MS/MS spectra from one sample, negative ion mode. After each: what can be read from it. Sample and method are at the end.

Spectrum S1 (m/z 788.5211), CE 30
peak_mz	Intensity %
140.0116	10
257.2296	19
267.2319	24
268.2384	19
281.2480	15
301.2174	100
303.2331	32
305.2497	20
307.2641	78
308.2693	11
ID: Likely the lipid PE 38:4 (C43H78NO8P, [M+Na-2H]-). This ion alone may not settle the call. The spectrum may be mixed. tR 632 s.
Peak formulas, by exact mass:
- 281.2480: C18H33O2-
- 301.2174: C20H29O2-
- 303.2331: C20H31O2-
- 307.2641: C20H35O2-

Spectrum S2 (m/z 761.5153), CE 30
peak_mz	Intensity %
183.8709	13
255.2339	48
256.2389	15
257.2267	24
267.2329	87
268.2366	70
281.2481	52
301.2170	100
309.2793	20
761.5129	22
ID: Best ion formula, uncertain: C40H75NO10P-. Likely class: Glycerophospholipids. What was isolated is the M+1 isotope of that ion. tR 630 s.

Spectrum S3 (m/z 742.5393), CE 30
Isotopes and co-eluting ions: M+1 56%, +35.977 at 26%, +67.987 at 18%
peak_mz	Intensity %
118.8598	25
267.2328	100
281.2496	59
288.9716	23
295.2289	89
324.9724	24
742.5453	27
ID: Best ion formula, uncertain: C41H77NO8P-. tR 638 s.
Peak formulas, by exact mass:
- 267.2328: C17H31O2-
- 281.2496: C18H33O2-
- 295.2289: C18H31O3-
- 742.5453: C41H77NO8P- (precursor)

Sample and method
Source: Caenorhabditis elegans
MS platform: Thermo Orbitrap ID-X Tribrid
Method: negative mode lipidomics, C18
Material: whole worms (day 1 adults)
Medium: NGM plates with OP50, 51 mM NaCl
Time: day 1 adult
Genotype: wild type
This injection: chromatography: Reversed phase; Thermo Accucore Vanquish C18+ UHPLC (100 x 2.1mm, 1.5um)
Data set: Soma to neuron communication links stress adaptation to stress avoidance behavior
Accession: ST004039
